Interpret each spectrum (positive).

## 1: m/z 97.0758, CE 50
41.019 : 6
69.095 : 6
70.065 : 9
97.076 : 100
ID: Ion formula probably C5H9N2+. Elutes at 1186 s.

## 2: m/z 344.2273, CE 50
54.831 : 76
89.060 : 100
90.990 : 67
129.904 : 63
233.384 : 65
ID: Ion formula probably C14H34NO8+. Much of the strong signal is not assigned to this ion. Elutes at 1186 s.

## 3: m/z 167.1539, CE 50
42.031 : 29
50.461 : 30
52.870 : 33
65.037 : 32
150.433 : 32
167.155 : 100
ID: Ion formula probably C10H19N2+. This ion alone may not settle the call. Elutes at 1186 s.

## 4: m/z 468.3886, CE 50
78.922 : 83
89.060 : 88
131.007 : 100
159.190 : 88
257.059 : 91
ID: Ion formula probably C24H54NO7+. This scan alone may not settle the call. Much of the strong signal is not assigned to this ion. Elutes at 1186 s.

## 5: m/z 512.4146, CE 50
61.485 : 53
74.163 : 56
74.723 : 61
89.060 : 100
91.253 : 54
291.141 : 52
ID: Ion formula probably C26H58NO8+. This scan alone may not settle the call. Much of the strong signal is not assigned to this ion. Elutes at 1187 s.

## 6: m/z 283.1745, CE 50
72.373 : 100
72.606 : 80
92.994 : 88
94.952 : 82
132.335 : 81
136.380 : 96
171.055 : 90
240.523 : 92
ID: Composition C12H27O7+; not identified further. This scan alone may not settle the call. Much of the strong signal is not assigned to this ion. Elutes at 1187 s.

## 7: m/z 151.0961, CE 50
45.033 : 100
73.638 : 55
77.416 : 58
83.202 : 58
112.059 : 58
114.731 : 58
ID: Composition C6H15O4+; not identified further. This scan alone may not settle the call. Much of the strong signal is not assigned to this ion. Elutes at 1187 s.

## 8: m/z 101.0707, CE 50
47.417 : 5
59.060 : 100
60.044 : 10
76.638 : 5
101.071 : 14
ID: Likely formula C4H8N2O ([M+H]+, ion C4H9N2O+). Class: Carboxylic acids and derivatives. (p = 0.98). Elutes at 1187 s.
Peak formulas, by exact mass: 101.071 C4H9N2O+ (precursor) | 60.044 C2H6NO+ (loss of C2H3N) | 59.060 C2H7N2+ (loss of C2H2O)

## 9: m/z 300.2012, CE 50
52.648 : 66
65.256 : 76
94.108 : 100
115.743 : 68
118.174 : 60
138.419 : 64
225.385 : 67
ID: Composition C12H30NO7+; not identified further. This scan alone may not settle the call. Much of the strong signal is not assigned to this ion. Elutes at 1187 s.

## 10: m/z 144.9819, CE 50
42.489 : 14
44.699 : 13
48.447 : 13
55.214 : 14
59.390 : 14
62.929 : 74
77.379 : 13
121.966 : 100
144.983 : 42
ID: Likely inorganic or metal-containing ion. (p = 0.80). Elutes at 1187 s.

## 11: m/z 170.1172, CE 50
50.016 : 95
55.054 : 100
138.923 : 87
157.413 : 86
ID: Composition C9H16NO2+; not identified further. Elutes at 1187 s.

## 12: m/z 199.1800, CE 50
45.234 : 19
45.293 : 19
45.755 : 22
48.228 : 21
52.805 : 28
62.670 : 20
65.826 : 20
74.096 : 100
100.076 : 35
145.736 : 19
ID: Likely formula C11H22N2O ([M+H]+, ion C11H23N2O+). Much of the strong signal is not assigned to this ion. Elutes at 1188 s.

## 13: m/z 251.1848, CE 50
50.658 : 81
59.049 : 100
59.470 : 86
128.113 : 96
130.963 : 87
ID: Composition C12H27O5+; not identified further. This scan alone may not settle the call. Much of the strong signal is not assigned to this ion. Elutes at 1188 s.

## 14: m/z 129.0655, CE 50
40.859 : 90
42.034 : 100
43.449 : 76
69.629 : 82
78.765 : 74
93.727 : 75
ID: Composition C5H9N2O2+; not identified further. This scan alone may not settle the call. Much of the strong signal is not assigned to this ion. Elutes at 1188 s.

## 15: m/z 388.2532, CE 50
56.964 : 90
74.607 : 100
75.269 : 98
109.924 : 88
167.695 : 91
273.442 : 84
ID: Ion formula probably C16H38NO9+. This scan alone may not settle the call. Much of the strong signal is not assigned to this ion. Elutes at 1188 s.

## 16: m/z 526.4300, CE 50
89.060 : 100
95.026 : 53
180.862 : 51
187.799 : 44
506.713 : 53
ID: Ion formula probably C27H60NO8+. This scan alone may not settle the call. Much of the strong signal is not assigned to this ion. Elutes at 1188 s.

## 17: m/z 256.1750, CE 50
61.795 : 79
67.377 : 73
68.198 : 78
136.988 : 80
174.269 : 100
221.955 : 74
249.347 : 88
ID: Composition C10H26NO6+; not identified further. This ion alone may not settle the call. Much of the strong signal is not assigned to this ion. Elutes at 1189 s.

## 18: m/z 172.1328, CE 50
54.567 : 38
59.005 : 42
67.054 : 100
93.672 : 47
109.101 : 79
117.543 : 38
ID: Composition C9H18NO2+; not identified further. (p = 1.00). Elutes at 1189 s.
Peak formulas, by exact mass: 109.101 C8H13+ (loss of CH5NO2) | 67.054 C5H7+

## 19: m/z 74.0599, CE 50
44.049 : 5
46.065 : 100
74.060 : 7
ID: Likely formula C3H7NO ([M+H]+, ion C3H8NO+). Class: Carboxylic acids and derivatives. (p = 0.99) The spectrum may be mixed. Elutes at 1189 s.
Ranked candidates for C3H7NO [M+H]+: Dimethylformamide, CN(C)C=O, p=0.41 | N-Methylacetamide, CNC(C)=O, p=0.03 | none of these, p=0.56
Peak formulas, by exact mass: 74.060 C3H8NO+ (precursor) | 46.065 C2H8N+ (loss of CO) | 44.049 C2H6N+ (loss of CH2O)

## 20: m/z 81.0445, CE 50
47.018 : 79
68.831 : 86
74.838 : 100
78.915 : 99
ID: Composition C4H5N2+; not identified further. This scan alone may not settle the call. Much of the strong signal is not assigned to this ion. Elutes at 1189 s.

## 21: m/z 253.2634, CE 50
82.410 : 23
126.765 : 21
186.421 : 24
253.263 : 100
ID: Ion formula probably C16H33N2+. This scan alone may not settle the call. Elutes at 1189 s.

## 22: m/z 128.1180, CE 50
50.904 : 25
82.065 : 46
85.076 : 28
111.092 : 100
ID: Likely formula C6H13N3 ([M+H]+, ion C6H14N3+). (p = 0.81) The spectrum may be mixed. Elutes at 1189 s.
Ranked candidates for C6H13N3 [M+H]+: NCCN1C=CNCC1 (in silico), p=0.07 | 1,2,6-triazaspiro[4.4]nonane, C1CNC2(C1)CCNN2, p=0.04 | none of these, p=0.89
Peak formulas, by exact mass: 111.092 C6H11N2+ (loss of NH3) | 85.076 C4H9N2+ (loss of C2H5N) | 82.065 C5H8N+ (loss of CH6N2)

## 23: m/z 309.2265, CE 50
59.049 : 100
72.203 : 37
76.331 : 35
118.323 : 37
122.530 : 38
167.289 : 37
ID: Composition C15H33O6+; not identified further. This scan alone may not settle the call. Much of the strong signal is not assigned to this ion. Elutes at 1189 s.

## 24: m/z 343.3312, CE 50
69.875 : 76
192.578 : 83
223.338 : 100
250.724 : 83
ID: Composition C20H43N2O2+; not identified further. This scan alone may not settle the call. Much of the strong signal is not assigned to this ion. Elutes at 1189 s.

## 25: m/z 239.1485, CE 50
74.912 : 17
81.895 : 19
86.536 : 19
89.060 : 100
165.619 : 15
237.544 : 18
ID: [M+H]+ of C10H22O6; best candidate, uncertain: pentaethylene glycol, OCCOCCOCCOCCOCCO. (p = 0.52). Elutes at 1190 s.
Ranked candidates for C10H22O6 [M+H]+: pentaethylene glycol, OCCOCCOCCOCCOCCO, p=0.52 | none of these, p=0.48
Peak formulas, by exact mass: 89.060 C4H9O2+

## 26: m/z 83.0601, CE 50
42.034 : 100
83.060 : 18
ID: Composition C4H7N2+; not identified further. This scan alone may not settle the call. (p = 0.98). Elutes at 1190 s.
Peak formulas, by exact mass: 83.060 C4H7N2+ (precursor) | 42.034 C2H4N+ (loss of C2H3N)

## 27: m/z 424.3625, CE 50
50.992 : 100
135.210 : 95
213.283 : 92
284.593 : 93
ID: Ion formula probably C22H50NO6+. This scan alone may not settle the call. Much of the strong signal is not assigned to this ion. Elutes at 1190 s.

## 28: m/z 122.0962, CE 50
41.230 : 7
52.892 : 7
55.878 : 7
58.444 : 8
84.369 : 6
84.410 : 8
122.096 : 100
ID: Ion formula probably C8H12N+. This ion alone may not settle the call. Elutes at 1190 s.

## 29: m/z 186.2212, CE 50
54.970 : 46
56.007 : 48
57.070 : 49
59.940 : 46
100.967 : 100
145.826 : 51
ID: Composition C12H28N+; not identified further. This scan alone may not settle the call. Much of the strong signal is not assigned to this ion. The spectrum may be mixed. Elutes at 1190 s.

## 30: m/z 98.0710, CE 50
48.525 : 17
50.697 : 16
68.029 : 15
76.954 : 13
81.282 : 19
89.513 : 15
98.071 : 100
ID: Composition C4H8N3+; not identified further. This scan alone may not settle the call. Elutes at 1191 s.

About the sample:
Instrument: Thermo Orbitrap Exploris 240
Run type: pooled QC
Sample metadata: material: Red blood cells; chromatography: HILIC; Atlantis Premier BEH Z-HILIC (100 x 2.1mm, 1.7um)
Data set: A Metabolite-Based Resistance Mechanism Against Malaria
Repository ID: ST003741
